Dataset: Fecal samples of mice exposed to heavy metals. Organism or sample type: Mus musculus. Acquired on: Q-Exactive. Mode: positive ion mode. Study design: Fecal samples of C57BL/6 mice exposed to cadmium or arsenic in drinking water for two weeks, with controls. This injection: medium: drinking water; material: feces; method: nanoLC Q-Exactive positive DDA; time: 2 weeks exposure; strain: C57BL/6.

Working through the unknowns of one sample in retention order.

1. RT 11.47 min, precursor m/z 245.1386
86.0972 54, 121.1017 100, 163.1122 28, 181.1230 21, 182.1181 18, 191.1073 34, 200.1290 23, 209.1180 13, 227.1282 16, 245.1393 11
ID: Precursor loses H2O to 227.1282, 2 H2O to 209.1180, 3 H2O to 191.1073, CH2O2 + H2O to 181.1230. By mass alone: 121.1017 C9H13+, 86.0972 C5H12N+.

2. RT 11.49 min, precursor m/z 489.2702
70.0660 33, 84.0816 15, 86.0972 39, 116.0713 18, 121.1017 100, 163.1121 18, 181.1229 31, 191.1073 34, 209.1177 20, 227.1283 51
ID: By mass alone: 121.1017 C9H13+, 116.0713 C5H10NO2+, 86.0972 C5H12N+, 84.0816 C5H10N+, 70.0660 C4H8N+.

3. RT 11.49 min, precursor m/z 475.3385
84.0816 50 C5H10N+, 126.0555 99 C6H8NO2+, 130.0868 64 C6H12NO2+, 139.1122 47 C9H15O+, 147.1132 42 C6H15N2O2+, 188.0713 100 C11H10NO2+, 189.1245 44 C8H17N2O3+, 211.1334 46 C12H19O3+, 271.2026 64 C14H27N2O3+, 293.2122 93
ID: Ion formula probably C24H47N2O7+. (p = 0.59)

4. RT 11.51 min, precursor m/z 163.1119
55.0553 26 C4H7+ loss of C7H8O, 57.0709 50 C4H9+ loss of C7H6O, 89.0605 85, 91.0550 52 C7H7+ loss of C4H8O, 107.0862 31 C8H11+ loss of C3H4O, 117.0705 34 C9H9+ loss of C2H6O, 119.0861 35 C9H11+ loss of C2H4O, 121.0654 26 C8H9O+ loss of C3H6, 135.1174 32 C10H15+ loss of CO, 163.1123 100 C11H15O+ (precursor)
ID: Ion formula C11H15O+; adduct and structure open. May be an in-source fragment. (p = 1.00)

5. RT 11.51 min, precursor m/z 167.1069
79.0551 34 C6H7+ loss of C4H8O2, 93.0707 48 C7H9+ loss of C3H6O2, 107.0862 100 C8H11+ loss of C2H4O2, 109.0654 32 C7H9O+ loss of C3H6O, 121.0654 34 C8H9O+ loss of C2H6O, 121.1017 86 C9H13+ loss of CH2O2, 149.0453 65, 149.0600 32, 149.0967 50 C10H13O+ loss of H2O, 167.1071 63 C10H15O2+ (precursor)
ID: Ion C10H15O2+, likely [M+H]+ of C10H14O2; structure open. (p = 0.78)

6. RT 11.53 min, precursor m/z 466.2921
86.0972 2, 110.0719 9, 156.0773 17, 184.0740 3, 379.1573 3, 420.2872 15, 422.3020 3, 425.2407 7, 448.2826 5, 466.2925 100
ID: Precursor loses H2O to 448.2826, CO2 to 422.3020, CH2O2 to 420.2872. Candidate ion formulas, none certain: C24H40N3O6+ (88% of fragment height). The first would be C24H39N3O6 as [M+H]+. Assuming C24H40N3O6+: fragment formulas: 448.2826 C24H38N3O5+, 422.3020 C23H40N3O4+, 420.2872 C23H38N3O4+, 156.0773 C6H10N3O2+, 110.0719 C5H8N3+, 86.0972 C5H12N+.

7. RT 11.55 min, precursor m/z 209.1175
107.0862 33 C8H11+ loss of C4H6O3, 121.1018 87 C9H13+ loss of C3H4O3, 131.0861 37 C10H11+ loss of C2H6O3, 145.1016 35 C11H13+ loss of CH2O2 + H2O, 149.0966 66 C10H13O+ loss of C2H4O2, 153.0551 52 C8H9O3+ loss of C4H8, 163.1122 100 C11H15O+ loss of CH2O2, 191.1074 85 C12H15O2+ loss of H2O, 191.1436 45, 209.1170 39 C12H17O3+ (precursor)
ID: Ion formula C12H17O3+; adduct and structure open. (p = 1.00)

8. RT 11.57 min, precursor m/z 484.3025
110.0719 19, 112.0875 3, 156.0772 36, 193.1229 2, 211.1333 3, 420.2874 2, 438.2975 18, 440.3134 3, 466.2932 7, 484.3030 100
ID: Precursor loses H2O to 466.2932, CH2O2 to 438.2975. Candidate ion formulas, none certain: C24H42N3O7+ (87% of fragment height). The first would be C24H41N3O7 as [M+H]+. Assuming C24H42N3O7+: peaks explained: 466.2932 C24H40N3O6+, 440.3134 C23H42N3O5+, 438.2975 C23H40N3O5+, 420.2874 C23H38N3O4+, 211.1333 C12H19O3+, 193.1229 C12H17O2+, 156.0772 C6H10N3O2+, 112.0875 C5H10N3+, 110.0719 C5H8N3+. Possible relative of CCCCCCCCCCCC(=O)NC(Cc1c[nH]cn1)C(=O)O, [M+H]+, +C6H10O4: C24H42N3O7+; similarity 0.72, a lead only.

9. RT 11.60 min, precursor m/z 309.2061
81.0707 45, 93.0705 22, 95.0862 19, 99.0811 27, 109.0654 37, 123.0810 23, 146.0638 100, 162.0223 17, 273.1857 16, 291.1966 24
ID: Precursor loses H2O to 291.1966, 2 H2O to 273.1857. By mass alone: 123.0810 C8H11O+, 109.0654 C7H9O+, 99.0811 C6H11O+, 95.0862 C7H11+, 93.0705 C7H9+, 81.0707 C6H9+.

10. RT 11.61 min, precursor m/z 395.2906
70.0661 38 C4H8N+, 72.0817 58 C4H10N+, 85.0656 41 C5H9O+, 95.0499 44 C6H7O+, 175.0761 29 C11H11O2+, 201.0918 48 C13H13O2+ loss of C9H26N2O2, 268.0284 59, 271.1702 81, 342.2439 100 C22H32NO2+ loss of 2 H2O + NH3, 359.2704 56 C22H35N2O2+ loss of 2 H2O
ID: Ion C22H39N2O4+, likely [M+H]+ of C22H38N2O4; structure open. A better scan would help confirm this. (p = 0.72)

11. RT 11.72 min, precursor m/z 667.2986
140.0711 10 C7H10NO2+, 166.0868 14 C9H12NO2+, 311.1401 17 C18H19N2O3+, 337.1192 100 C19H17N2O4+, 338.1270 37 C19H18N2O4+•, 339.1348 14 C19H19N2O4+, 369.1456 34 C20H21N2O5+, 452.2200 19 C25H30N3O5+, 478.1991 16 C26H28N3O6+ loss of C8H15NO4, 510.2256 15 C27H32N3O7+ loss of C7H11NO3
ID: Ion C34H43N4O10+, likely [M+H]+ of C34H42N4O10; structure open. (p = 0.70)

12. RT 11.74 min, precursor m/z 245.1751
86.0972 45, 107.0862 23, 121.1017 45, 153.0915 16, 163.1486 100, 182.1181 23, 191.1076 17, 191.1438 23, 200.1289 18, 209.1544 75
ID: Precursor loses 2 H2O to 209.1544, 3 H2O to 191.1438. By mass alone: 86.0972 C5H12N+.

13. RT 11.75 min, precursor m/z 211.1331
91.0550 17 C7H7+ loss of C5H12O3, 95.0499 12 C6H7O+ loss of C6H12O2, 99.0812 22 C6H11O+ loss of C6H8O2, 105.0342 23 C7H5O+ loss of C5H14O2, 105.0706 16 C8H9+ loss of C4H10O3, 133.1017 100 C10H13+ loss of C2H6O3, 147.1174 27 C11H15+ loss of CH2O2 + H2O, 151.1123 37 C10H15O+ loss of C2H4O2, 175.1124 16 C12H15O+ loss of 2 H2O, 193.1230 28 C12H17O2+ loss of H2O
ID: [M+H]+ of C12H18O3, probably Jasmonic acid, CCC=CCC1C(=O)CCC1CC(=O)O. (p = 0.80).
Structure candidates for C12H18O3 [M+H]+, most likely first: Jasmonic acid, CCC=CCC1C(=O)CCC1CC(=O)O, p=80% | something else, p=20%

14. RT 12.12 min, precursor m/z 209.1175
83.0499 40 C5H7O+ loss of C7H10O2, 83.0863 43 C6H11+ loss of C6H6O3, 107.0861 33 C8H11+ loss of C4H6O3, 131.0860 65 C10H11+ loss of C2H6O3, 133.1016 64 C10H13+ loss of C2H4O3, 149.0965 40 C10H13O+ loss of C2H4O2, 151.1122 79 C10H15O+ loss of C2H2O2, 167.1434 100, 173.1330 31, 209.1180 26 C12H17O3+ (precursor)
ID: Ion formula C12H17O3+; adduct and structure open. (p = 0.96)

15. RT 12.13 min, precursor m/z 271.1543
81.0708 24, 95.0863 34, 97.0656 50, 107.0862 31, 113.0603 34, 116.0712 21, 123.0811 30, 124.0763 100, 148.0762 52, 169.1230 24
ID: By mass alone: 124.0763 C7H10NO+, 123.0811 C8H11O+, 113.0603 C6H9O2+, 107.0862 C8H11+, 97.0656 C6H9O+, 95.0863 C7H11+, 81.0708 C6H9+.
